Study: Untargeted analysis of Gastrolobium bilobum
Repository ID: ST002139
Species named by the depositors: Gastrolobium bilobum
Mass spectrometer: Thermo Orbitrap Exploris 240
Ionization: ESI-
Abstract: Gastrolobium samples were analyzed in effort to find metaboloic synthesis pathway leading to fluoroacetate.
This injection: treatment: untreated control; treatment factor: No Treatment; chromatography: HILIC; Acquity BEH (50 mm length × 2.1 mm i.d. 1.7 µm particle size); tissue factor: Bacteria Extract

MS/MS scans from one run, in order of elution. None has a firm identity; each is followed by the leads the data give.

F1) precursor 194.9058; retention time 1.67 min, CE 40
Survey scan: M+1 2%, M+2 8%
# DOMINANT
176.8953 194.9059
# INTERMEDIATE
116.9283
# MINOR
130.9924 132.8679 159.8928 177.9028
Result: Reads as inorganic or metal-containing ion.

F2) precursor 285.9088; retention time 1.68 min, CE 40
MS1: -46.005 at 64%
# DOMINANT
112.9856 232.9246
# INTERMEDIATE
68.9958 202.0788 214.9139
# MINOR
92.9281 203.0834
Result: Reads as inorganic or metal-containing ion.

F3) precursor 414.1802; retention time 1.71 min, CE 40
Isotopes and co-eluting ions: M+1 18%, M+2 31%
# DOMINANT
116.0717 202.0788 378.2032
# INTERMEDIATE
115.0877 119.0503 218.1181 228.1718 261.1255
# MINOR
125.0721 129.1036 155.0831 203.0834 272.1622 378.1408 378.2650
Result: Likely Val-tyr-val, CC(C)C(N)C(=O)NC(Cc1ccc(O)cc1)C(=O)NC(C(=O)O)C(C)C or a close isomer (C19H29N3O5, [M+Cl]-).
Fragment ions: m/z 115.0877 C5H11N2O- | m/z 116.0717 C5H10NO2- | m/z 119.0503 C8H7O- | m/z 129.1036 C6H13N2O- | m/z 155.0831 C7H11N2O2- | m/z 218.1181 C13H16NO2- | m/z 228.1718 C11H22N3O2- | m/z 378.2032 C19H28N3O5-
Chance of each structure for C19H29N3O5 [M+Cl]-: Val-tyr-val, CC(C)C(N)C(=O)NC(Cc1ccc(O)cc1)C(=O)NC(C(=O)O)C(C)C, p=0.81 | none of these, p=0.19
